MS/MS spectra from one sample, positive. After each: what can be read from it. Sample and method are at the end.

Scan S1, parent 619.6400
95.0857 16 C7H11+
97.1013 15 C7H13+
99.0807 5 C6H11O+
107.0857 5 C8H11+
109.1012 29 C8H13+
111.0802 5 C7H11O+
111.1169 12 C8H15+
121.1008 7 C9H13+
123.1169 25 C9H15+
125.0960 9 C8H13O+
125.1327 5 C9H17+
129.0909 9 C7H13O2+
135.1170 4 C10H15+
137.1324 14 C10H17+
139.1118 5 C9H15O+
149.1323 13 C11H17+
151.1481 9 C11H19+
153.1271 4 C10H17O+
157.1218 4 C9H17O2+
163.1483 5 C12H19+
165.1634 4 C12H21+
167.1432 4 C11H19O+
177.1647 4 C13H21+
191.1789 7 C14H23+
205.1956 3 C15H25+
562.5966 3
601.6245 13
619.6392 100 precursor
What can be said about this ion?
C42H83O2+; most likely C42H82O2 as [M+H]+. No structure assigned. (p = 0.86). Elutes at 66.6 min.

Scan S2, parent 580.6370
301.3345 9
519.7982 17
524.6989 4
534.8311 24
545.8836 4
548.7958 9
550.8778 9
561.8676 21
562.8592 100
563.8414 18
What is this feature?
Likely inorganic or metal-containing ion. (p = 0.65). Elutes at 66.6 min.

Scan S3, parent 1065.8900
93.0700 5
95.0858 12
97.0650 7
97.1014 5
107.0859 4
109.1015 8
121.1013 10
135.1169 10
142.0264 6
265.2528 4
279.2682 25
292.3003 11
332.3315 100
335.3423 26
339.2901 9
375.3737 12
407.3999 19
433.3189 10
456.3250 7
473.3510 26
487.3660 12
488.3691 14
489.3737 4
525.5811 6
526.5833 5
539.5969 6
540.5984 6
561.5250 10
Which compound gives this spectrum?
Small ions: 135.1169 C10H15+, 121.1013 C9H13+, 109.1015 C8H13+, 97.1014 C7H13+, 97.0650 C6H9O+, 95.0858 C7H11+. Elutes at 66.9 min.

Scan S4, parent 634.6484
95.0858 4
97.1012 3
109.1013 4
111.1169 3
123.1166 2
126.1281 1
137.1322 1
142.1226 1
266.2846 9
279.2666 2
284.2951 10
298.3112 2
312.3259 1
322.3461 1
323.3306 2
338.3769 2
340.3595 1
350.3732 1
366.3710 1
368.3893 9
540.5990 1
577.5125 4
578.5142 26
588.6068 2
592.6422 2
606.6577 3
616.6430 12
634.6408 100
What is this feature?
Small ions: 137.1322 C10H17+, 126.1281 C8H16N+, 123.1166 C9H15+, 111.1169 C8H15+, 109.1013 C8H13+, 97.1012 C7H13+, 95.0858 C7H11+. Elutes at 67.0 min.

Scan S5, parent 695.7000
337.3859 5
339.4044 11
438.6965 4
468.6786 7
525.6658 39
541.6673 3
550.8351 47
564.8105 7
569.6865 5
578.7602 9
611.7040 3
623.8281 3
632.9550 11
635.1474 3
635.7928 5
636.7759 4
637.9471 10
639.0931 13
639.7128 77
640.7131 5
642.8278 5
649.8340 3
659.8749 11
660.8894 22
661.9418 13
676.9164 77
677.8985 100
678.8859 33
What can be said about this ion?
Likely inorganic or metal-containing ion. (p = 0.65). Elutes at 67.0 min.

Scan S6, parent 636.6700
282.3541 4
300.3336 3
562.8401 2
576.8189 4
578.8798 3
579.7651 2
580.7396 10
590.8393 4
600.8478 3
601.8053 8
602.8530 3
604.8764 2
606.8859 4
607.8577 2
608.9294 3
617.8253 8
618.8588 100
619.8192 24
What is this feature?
Likely inorganic or metal-containing ion. (p = 0.65). Elutes at 67.0 min.

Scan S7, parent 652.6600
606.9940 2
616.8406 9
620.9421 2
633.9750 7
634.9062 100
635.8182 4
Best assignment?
Composition C42H86NO3+; not identified further. This scan alone may not settle the call. Elutes at 67.0 min.

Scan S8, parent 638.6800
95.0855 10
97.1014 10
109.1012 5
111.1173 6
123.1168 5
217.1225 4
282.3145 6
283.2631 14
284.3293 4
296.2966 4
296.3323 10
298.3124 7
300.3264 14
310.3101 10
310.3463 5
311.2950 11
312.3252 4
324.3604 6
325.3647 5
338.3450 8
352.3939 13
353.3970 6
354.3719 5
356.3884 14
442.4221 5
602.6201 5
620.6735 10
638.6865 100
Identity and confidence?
Formula candidates: C42H88NO2+, score 0.74. Under C42H88NO2+: assigned ions: 620.6735 C42H86NO+, 356.3884 C23H50NO+, 354.3719 C23H48NO+, 352.3939 C24H50N+, 312.3252 C20H42NO+, 311.2950 C20H39O2+, 310.3463 C21H44N+, 310.3101 C20H40NO+, 300.3264 C19H42NO+, 296.3323 C20H42N+, 283.2631 C18H35O2+, 282.3145 C19H40N+, 123.1168 C9H15+, 111.1173 C8H15+, 109.1012 C8H13+, 97.1014 C7H13+, 95.0855 C7H11+. Elutes at 67.0 min.

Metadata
Species: Homo sapiens
Mass spectrometer: LTQ Orbitrap Velos
Study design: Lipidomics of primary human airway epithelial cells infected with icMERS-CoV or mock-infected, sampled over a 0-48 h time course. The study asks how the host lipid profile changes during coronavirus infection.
Treatment: icMERS-CoV infection
Time: 12 h
Material: primary human airway epithelial cells
Method: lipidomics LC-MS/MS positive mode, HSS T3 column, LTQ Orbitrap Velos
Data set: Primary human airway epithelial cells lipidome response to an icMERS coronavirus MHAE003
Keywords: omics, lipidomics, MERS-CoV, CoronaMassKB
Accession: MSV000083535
